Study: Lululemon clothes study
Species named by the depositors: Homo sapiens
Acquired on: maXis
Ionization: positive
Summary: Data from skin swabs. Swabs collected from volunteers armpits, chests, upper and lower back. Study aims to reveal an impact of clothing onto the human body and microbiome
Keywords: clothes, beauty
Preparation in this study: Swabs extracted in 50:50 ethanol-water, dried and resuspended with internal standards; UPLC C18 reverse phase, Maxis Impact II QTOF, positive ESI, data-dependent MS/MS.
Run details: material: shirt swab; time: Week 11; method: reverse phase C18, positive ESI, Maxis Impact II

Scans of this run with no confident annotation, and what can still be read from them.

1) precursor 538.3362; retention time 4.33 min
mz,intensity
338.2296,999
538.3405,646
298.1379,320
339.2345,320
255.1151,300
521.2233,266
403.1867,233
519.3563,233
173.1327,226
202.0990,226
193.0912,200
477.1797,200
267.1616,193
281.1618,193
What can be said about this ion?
No formula scored well. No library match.

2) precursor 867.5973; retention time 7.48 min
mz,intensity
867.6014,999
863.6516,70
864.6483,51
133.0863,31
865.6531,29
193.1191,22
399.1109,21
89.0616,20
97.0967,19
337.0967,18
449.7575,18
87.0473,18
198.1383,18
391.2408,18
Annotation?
By mass alone: 89.0616 C4H9O2+. No formula scored well. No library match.

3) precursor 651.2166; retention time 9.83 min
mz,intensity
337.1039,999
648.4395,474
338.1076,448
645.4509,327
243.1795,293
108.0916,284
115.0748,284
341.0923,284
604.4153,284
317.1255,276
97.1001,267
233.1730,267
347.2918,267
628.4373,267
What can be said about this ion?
By mass alone: 97.1001 C7H13+. No formula scored well. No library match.
